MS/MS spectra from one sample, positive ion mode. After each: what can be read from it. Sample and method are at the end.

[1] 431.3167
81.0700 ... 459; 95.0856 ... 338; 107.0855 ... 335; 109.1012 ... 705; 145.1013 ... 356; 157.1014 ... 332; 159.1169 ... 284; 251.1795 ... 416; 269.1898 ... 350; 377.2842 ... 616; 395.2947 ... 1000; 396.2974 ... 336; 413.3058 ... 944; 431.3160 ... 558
Mass differences fit H2O to 413.3058, 2 H2O to 395.2947, 3 H2O to 377.2842. Small ions: 159.1169 C12H15+, 157.1014 C12H13+, 145.1013 C11H13+, 109.1012 C8H13+, 107.0855 C8H11+, 95.0856 C7H11+, 81.0700 C6H9+. No confident formula. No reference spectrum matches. RT 172 s.

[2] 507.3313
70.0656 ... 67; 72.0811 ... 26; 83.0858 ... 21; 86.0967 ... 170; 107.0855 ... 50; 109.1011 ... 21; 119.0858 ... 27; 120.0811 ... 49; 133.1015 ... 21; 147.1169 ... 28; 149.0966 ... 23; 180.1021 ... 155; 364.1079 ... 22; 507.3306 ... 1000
Small ions: 147.1169 C11H15+, 133.1015 C10H13+, 120.0811 C8H10N+, 119.0858 C9H11+, 109.1011 C8H13+, 107.0855 C8H11+, 86.0967 C5H12N+, 83.0858 C6H11+, 72.0811 C4H10N+, 70.0656 C4H8N+. No confident formula. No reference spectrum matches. RT 172 s.

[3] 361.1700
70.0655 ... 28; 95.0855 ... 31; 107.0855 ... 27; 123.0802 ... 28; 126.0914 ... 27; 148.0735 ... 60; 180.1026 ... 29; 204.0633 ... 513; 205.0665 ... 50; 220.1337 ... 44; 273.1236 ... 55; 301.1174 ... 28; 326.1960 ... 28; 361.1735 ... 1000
Small ions: 107.0855 C8H11+, 95.0855 C7H11+, 70.0655 C4H8N+. Tentative formulas, best first: C18H25N4O2S+, score 0.10. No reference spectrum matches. RT 168 s.

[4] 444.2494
83.0858 ... 69 = C6H11+; 126.0914 ... 82 = C7H12NO+; 141.0659 ... 230 = C6H9N2O2+; 152.0707 ... 218 = C8H10NO2+; 154.0864 ... 82 = C8H12NO2+; 168.1021 ... 89 = C9H14NO2+; 180.1020 ... 379 = C10H14NO2+; 227.1182 ... 65 = C14H15N2O+; 229.1337 ... 110 = C14H17N2O+; 283.1439 ... 96 = C17H19N2O2+; 301.1541 ... 1000 = C17H21N2O3+; 302.1574 ... 202; 426.2395 ... 75 = C24H32N3O4+ (H2O lost); 444.2496 ... 461 = C24H34N3O5+ (precursor)
Ion C24H34N3O5+, likely [M+H]+ of C24H33N3O5; structure open. Class: Tetrapyrroles and derivatives. (p = 0.88). RT 170 s.

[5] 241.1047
81.0701 ... 29 = C6H9+; 93.0699 ... 24 = C7H9+; 95.0855 ... 30 = C7H11+; 121.0650 ... 69 = C8H9O+; 127.0366 ... 159 = C4H8NaO3+; 137.0581 ... 22 = C6H10NaO2+; 145.1011 ... 22; 159.1167 ... 33; 177.1272 ... 39; 187.1119 ... 24; 195.1012 ... 23; 205.1226 ... 81; 223.1330 ... 31; 241.1047 ... 1000 = C10H18NaO5+ (precursor)
Ion C10H18NaO5+, likely [M+Na]+ of C10H18O5; structure open. Class: Hydroxy acids and derivatives. Another ion of the same compound would help confirm this. (p = 0.84). RT 166 s.

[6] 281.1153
83.0856 ... 185 = C6H11+; 107.0492 ... 852 = C7H7O+; 110.0714 ... 146; 125.0961 ... 185; 126.0915 ... 218; 133.0649 ... 348 = C9H9O+; 145.0652 ... 159 = C10H9O+; 161.0600 ... 178 = C10H9O2+; 161.0963 ... 122 = C11H13O+; 187.0754 ... 308 = C12H11O2+ (C6H6O lost); 225.1351 ... 197; 241.1052 ... 162; 263.1044 ... 178; 281.1154 ... 1000 = C18H17O3+ (precursor)
Best ion formula, uncertain: C18H17O3+. This scan alone may not settle the call. (p = 0.86). RT 166 s.
Possible structures (probability): CC1c2cc(C=CC=O)ccc2OC1c1ccc(O)cc1 as [M+H]+: 0.06; Enterolactone, O=C1OCC(Cc2cccc(O)c2)C1Cc1cccc(O)c1 as [M+H-H2O]+: 0.04; none of these: 0.90

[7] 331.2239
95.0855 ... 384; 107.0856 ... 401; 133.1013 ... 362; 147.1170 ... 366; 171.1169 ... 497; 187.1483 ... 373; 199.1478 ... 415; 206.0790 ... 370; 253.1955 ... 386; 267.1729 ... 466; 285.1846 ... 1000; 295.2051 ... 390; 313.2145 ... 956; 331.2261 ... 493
Mass differences fit H2O to 313.2145. Small ions: 147.1170 C11H15+, 133.1013 C10H13+, 107.0856 C8H11+, 95.0855 C7H11+. No confident formula. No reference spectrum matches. RT 166 s.

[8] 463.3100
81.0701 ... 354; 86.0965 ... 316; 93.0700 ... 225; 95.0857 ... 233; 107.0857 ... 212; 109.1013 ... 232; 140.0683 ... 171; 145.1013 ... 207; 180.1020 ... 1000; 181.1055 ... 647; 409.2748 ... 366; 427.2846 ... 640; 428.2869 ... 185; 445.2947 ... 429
Small ions: 145.1013 C11H13+, 109.1013 C8H13+, 107.0857 C8H11+, 95.0857 C7H11+, 93.0700 C7H9+, 86.0965 C5H12N+, 81.0701 C6H9+. No confident formula. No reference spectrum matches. RT 174 s.

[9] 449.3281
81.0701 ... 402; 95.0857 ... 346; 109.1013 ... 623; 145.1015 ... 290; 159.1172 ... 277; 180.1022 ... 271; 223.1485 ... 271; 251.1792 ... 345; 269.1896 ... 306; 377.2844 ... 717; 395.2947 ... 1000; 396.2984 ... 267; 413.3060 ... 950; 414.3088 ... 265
Mass differences fit 2 H2O to 413.3060, 3 H2O to 395.2947. Small ions: 159.1172 C12H15+, 145.1015 C11H13+, 109.1013 C8H13+, 95.0857 C7H11+, 81.0701 C6H9+. No confident formula. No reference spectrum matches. RT 171 s.

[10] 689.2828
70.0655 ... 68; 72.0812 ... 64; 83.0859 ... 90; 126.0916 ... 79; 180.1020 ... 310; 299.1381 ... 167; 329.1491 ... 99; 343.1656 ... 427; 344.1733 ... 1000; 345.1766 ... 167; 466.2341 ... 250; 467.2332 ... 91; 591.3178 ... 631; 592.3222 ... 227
Small ions: 83.0859 C6H11+, 72.0812 C4H10N+, 70.0655 C4H8N+. No confident formula. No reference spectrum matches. RT 167 s.

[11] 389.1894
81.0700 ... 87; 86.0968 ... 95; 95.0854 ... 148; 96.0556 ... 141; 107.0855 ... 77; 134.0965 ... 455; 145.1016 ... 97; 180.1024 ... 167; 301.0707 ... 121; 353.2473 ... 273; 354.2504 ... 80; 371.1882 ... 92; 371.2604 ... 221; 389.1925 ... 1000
Small ions: 145.1016 C11H13+, 134.0965 C9H12N+, 107.0855 C8H11+, 95.0854 C7H11+, 86.0968 C5H12N+, 81.0700 C6H9+. No confident formula. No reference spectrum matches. RT 169 s.

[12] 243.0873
81.0702 ... 16; 107.0852 ... 15; 119.0856 ... 23 = C9H11+; 147.0804 ... 21 = C10H11O+ (C2N4O lost); 161.0963 ... 26; 172.0871 ... 135 = C10H10N3+ (C2HNO2 lost); 179.1066 ... 19; 189.0913 ... 24; 194.1178 ... 28; 198.0651 ... 14 = C11H8N3O+ (CH3NO lost); 200.0825 ... 26 = C11H10N3O+ (HNCO lost); 207.1021 ... 21; 216.0770 ... 124 = C11H10N3O2+ (HCN lost); 243.0878 ... 1000 = C12H11N4O2+ (precursor)
Likely lumichrome, Cc1cc2nc3[nH]c(=O)[nH]c(=O)c3nc2cc1C (C12H10N4O2, [M+H]+). Class: Pteridines and derivatives. (p = 0.77). RT 164 s.
Possible structures for C12H10N4O2 [M+H]+ (probability): lumichrome, Cc1cc2nc3[nH]c(=O)[nH]c(=O)c3nc2cc1C: 0.77; 8,9-dimethyl-1H-pyrimido[5,4-c]cinnoline-2,4-dione, Cc1cc2nnc3c(=O)[nH]c(=O)[nH]c3c2cc1C: 0.05; none of these: 0.18

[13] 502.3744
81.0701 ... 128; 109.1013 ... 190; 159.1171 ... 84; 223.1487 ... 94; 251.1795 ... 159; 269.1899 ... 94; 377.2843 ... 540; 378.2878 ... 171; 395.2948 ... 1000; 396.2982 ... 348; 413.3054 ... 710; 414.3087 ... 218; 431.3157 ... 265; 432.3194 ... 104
Composition C27H52NO7+; not identified further. RT 171 s.

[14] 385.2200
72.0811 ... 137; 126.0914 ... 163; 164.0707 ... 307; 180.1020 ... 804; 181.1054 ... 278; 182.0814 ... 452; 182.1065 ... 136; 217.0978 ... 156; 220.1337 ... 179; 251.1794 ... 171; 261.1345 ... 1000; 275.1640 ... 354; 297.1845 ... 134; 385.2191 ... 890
Small ions: 72.0811 C4H10N+. No confident formula. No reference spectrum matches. RT 171 s.

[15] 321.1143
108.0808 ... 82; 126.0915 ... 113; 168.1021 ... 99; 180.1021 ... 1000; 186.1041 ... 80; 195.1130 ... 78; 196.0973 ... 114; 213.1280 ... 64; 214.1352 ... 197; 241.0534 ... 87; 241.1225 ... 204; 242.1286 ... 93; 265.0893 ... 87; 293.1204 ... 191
Mass differences fit CO to 293.1204. Small ions: 108.0808 C7H10N+. No confident formula. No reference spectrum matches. RT 165 s.

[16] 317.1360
81.0701 ... 67 = C6H9+; 95.0856 ... 59 = C7H11+; 107.0856 ... 59 = C8H11+; 123.1169 ... 81 = C9H15+; 126.0914 ... 64; 133.1013 ... 72 = C10H13+; 147.1168 ... 54 = C11H15+; 159.1169 ... 60 = C12H15+; 253.1947 ... 79; 271.2053 ... 94; 299.1252 ... 335 = C16H20NaO4+ (H2O lost); 299.1997 ... 66; 300.1282 ... 62; 317.1360 ... 1000 = C16H22NaO5+ (precursor)
Ion C16H22NaO5+, likely [M+Na]+ of C16H22O5; structure open. (p = 0.73). RT 168 s.

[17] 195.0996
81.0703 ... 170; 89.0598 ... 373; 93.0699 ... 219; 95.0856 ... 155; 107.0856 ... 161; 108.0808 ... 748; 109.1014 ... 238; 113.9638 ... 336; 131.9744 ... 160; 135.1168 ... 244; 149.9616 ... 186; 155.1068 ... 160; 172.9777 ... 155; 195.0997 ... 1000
Best ion formula, uncertain: C9H16NaO3+. This spectrum alone may not be enough to confirm it. RT 174 s.

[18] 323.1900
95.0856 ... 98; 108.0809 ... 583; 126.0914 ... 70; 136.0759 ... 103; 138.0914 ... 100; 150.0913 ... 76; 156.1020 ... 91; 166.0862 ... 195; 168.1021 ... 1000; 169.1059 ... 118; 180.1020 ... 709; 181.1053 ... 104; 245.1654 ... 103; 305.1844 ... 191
Small ions: 108.0809 C7H10N+, 95.0856 C7H11+. No confident formula. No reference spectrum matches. RT 167 s.

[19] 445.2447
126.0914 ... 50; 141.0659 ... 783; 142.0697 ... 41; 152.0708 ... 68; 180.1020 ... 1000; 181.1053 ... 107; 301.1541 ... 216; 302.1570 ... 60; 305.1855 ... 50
Tentative formulas, best first: C23H33N4O5+, score 0.13. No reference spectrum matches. RT 169 s.

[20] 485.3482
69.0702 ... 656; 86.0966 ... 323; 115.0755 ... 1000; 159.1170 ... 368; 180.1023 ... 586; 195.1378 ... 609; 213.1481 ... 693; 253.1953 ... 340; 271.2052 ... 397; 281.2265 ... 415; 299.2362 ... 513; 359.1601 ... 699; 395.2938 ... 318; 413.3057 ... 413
Small ions: 159.1170 C12H15+, 86.0966 C5H12N+, 69.0702 C5H9+. No confident formula. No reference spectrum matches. RT 168 s.

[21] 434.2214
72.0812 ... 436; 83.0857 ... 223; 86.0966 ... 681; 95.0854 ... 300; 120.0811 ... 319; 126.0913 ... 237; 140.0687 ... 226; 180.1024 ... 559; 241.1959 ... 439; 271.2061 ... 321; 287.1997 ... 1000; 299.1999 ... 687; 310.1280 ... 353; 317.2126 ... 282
Small ions: 120.0811 C8H10N+, 95.0854 C7H11+, 86.0966 C5H12N+, 83.0857 C6H11+, 72.0812 C4H10N+. No confident formula. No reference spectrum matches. RT 167 s.

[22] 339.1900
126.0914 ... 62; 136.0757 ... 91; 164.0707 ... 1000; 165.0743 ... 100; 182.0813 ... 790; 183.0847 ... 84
Tentative formulas, best first: C17H27N2O5+, score 0.12. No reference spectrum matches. RT 168 s.

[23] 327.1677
98.9843 ... 43; 126.0915 ... 40 = C7H12NO+; 146.0597 ... 48 = C9H8NO+; 148.0733 ... 375 = C7H11NNaO+; 192.0655 ... 65 = C10H10NO3+; 202.0839 ... 1000 = C10H13NNaO2+; 203.0875 ... 125; 247.1692 ... 48 = C16H23O2+ (CHN2NaO lost); 327.1707 ... 155 = C17H24N2NaO3+ (precursor)
Best ion formula, uncertain: C17H24N2NaO3+. Another ion of the same compound would help confirm this. (p = 0.88). RT 165 s.

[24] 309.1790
55.0547 ... 154 = C4H7+; 59.0497 ... 81 = C3H7O+; 81.0701 ... 80 = C6H9+; 83.0857 ... 325 = C6H11+; 84.0810 ... 67 = C5H10N+; 95.0855 ... 73 = C7H11+; 126.0914 ... 597 = C7H12NO+; 128.0706 ... 97 = C6H10NO2+; 138.0913 ... 105 = C8H12NO+; 147.0440 ... 322 = C9H7O2+; 166.0864 ... 1000 = C9H12NO2+; 167.0899 ... 87; 184.0969 ... 539 = C9H14NO3+; 291.1957 ... 74
Best ion formula, uncertain: C16H25N2O4+. (p = 0.70). RT 170 s.

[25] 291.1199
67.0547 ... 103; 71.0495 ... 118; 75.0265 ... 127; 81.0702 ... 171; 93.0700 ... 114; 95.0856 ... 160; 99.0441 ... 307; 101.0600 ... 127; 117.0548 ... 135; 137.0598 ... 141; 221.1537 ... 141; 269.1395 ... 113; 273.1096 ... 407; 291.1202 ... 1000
Mass differences fit H2O to 273.1096. Small ions: 117.0548 C5H9O3+, 95.0856 C7H11+, 93.0700 C7H9+, 81.0702 C6H9+, 67.0547 C5H7+. Tentative formulas, best first: C11H19N2O7+, score 0.42; C14H20NaO5+, score 0.10. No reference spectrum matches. RT 175 s.

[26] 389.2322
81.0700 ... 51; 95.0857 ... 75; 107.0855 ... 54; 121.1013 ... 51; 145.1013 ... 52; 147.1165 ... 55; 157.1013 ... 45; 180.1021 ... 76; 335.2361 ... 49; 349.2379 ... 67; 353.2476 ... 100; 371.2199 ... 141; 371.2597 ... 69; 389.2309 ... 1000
Small ions: 157.1013 C12H13+, 147.1165 C11H15+, 145.1013 C11H13+, 121.1013 C9H13+, 107.0855 C8H11+, 95.0857 C7H11+, 81.0700 C6H9+. No confident formula. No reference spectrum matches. RT 173 s.

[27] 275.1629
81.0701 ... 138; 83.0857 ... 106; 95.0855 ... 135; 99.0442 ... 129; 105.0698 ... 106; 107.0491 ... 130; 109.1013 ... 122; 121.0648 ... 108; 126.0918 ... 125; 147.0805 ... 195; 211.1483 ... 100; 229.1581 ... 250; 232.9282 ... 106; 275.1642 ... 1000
Mass differences fit CH2O2 to 229.1581. Small ions: 109.1013 C8H13+, 105.0698 C8H9+, 95.0855 C7H11+, 83.0857 C6H11+, 81.0701 C6H9+. No confident formula. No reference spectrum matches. RT 171 s.

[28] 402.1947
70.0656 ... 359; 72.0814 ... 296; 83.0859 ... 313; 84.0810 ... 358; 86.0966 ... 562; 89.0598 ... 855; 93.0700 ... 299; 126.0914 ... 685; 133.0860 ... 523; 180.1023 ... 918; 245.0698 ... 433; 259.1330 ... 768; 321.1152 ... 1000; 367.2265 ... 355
Small ions: 93.0700 C7H9+, 89.0598 C4H9O2+, 86.0966 C5H12N+, 84.0810 C5H10N+, 83.0859 C6H11+, 72.0814 C4H10N+, 70.0656 C4H8N+. No confident formula. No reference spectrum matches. RT 164 s.

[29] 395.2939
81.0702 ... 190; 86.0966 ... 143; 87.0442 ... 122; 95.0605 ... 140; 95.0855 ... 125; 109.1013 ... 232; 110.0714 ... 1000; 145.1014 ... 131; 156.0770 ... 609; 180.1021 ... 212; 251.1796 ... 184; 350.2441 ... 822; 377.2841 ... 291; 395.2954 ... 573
Mass differences fit H2O to 377.2841. Small ions: 145.1014 C11H13+, 109.1013 C8H13+, 95.0855 C7H11+, 95.0605 C5H7N2+, 87.0442 C4H7O2+, 86.0966 C5H12N+, 81.0702 C6H9+. No confident formula. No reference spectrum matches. RT 172 s.

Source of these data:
Organism: Rattus norvegicus
Instrument: Q Exactive
Study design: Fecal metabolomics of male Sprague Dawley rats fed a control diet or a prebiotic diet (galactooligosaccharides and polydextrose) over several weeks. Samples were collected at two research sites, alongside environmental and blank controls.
Sample metadata: material: feces
Title: ONR RatStudy
Accession: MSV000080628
